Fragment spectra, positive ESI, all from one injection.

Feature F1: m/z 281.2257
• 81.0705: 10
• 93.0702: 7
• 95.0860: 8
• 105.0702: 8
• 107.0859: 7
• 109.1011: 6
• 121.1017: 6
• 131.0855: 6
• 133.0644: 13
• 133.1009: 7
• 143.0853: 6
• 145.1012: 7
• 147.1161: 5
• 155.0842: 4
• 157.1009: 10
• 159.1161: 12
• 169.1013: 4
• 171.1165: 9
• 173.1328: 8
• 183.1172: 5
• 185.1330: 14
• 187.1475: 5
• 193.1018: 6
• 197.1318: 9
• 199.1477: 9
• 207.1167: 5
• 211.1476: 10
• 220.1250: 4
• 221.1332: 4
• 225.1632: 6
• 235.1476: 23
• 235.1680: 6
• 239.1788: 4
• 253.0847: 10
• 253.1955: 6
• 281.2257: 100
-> Tentative composition C21H29+. This scan alone may not settle the call. Confidence 0.79. Observed at 4.1 min.
Peak formulas, by exact mass: 281.2257 precursor; 253.1955 C19H25+ (loss of C2H4); 239.1788 C18H23+ (loss of C3H6); 225.1632 C17H21+ (loss of C4H8); 211.1476 C16H19+ (loss of C5H10); 199.1477 C15H19+ (loss of C6H10); 197.1318 C15H17+ (loss of C6H12); 187.1475 C14H19+ (loss of C7H10); 185.1330 C14H17+ (loss of C7H12); 183.1172 C14H15+ (loss of C7H14); 173.1328 C13H17+; 171.1165 C13H15+; 169.1013 C13H13+; 159.1161 C12H15+; 157.1009 C12H13+; 147.1161 C11H15+; 145.1012 C11H13+; 143.0853 C11H11+; 133.1009 C10H13+; 131.0855 C10H11+; 121.1017 C9H13+; 109.1011 C8H13+; 107.0859 C8H11+; 105.0702 C8H9+; 95.0860 C7H11+; 93.0702 C7H9+; 81.0705 C6H9+

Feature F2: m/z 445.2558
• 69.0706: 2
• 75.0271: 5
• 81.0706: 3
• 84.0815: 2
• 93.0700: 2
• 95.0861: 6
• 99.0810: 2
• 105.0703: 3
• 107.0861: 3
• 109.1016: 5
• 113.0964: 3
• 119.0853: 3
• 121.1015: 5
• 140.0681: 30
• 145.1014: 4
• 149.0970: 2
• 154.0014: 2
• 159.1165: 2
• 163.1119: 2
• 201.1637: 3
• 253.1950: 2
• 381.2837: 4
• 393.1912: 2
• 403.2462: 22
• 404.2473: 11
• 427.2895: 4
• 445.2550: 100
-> Ion C24H38NaO6+, likely [M+Na]+ of C24H38O6; structure open. Observed at 4.1 min.

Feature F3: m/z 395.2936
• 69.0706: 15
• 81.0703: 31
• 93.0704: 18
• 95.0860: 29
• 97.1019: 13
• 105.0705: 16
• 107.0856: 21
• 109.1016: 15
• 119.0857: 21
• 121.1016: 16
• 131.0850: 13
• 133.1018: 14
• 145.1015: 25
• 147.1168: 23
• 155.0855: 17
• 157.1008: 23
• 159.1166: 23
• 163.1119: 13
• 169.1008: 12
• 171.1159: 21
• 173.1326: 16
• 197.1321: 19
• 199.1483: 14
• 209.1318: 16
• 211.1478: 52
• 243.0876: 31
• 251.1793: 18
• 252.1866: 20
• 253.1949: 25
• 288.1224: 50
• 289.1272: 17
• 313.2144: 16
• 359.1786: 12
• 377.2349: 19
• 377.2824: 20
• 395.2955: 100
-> Ion C27H39O2+, likely [M+H-2H2O]+ of C27H42O4; structure open. Confidence 0.71. Observed at 4.1 min.
Peak formulas, by exact mass: 395.2955 precursor; 253.1949 C19H25+; 252.1866 C19H24+•; 251.1793 C19H23+; 211.1478 C16H19+; 209.1318 C16H17+; 199.1483 C15H19+; 197.1321 C15H17+; 173.1326 C13H17+; 169.1008 C13H13+; 163.1119 C11H15O+; 159.1166 C12H15+; 157.1008 C12H13+; 155.0855 C12H11+; 147.1168 C11H15+; 145.1015 C11H13+; 133.1018 C10H13+; 131.0850 C10H11+; 121.1016 C9H13+; 119.0857 C9H11+; 109.1016 C8H13+; 107.0856 C8H11+; 105.0705 C8H9+; 97.1019 C7H13+; 95.0860 C7H11+; 93.0704 C7H9+; 81.0703 C6H9+; 69.0706 C5H9+

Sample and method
Source: Rattus norvegicus
Mass spectrometer: Q Exactive
Preparation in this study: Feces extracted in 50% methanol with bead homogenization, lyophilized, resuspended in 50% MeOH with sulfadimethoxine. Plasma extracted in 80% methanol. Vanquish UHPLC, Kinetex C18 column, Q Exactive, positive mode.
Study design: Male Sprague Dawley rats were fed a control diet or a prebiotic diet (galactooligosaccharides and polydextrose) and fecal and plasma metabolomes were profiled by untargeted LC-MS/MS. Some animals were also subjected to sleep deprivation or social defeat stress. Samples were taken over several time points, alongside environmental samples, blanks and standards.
Strain: Sprague Dawley
Extract: methanol-water methanol-water (1:1)
Method: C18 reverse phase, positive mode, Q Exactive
Treatment: control diet
Time: time point 2
Latitude and longitude as deposited: 42.06 N, 87.67 W
Material: feces
Project: ONR Primary - Stool and Plasma
Tags: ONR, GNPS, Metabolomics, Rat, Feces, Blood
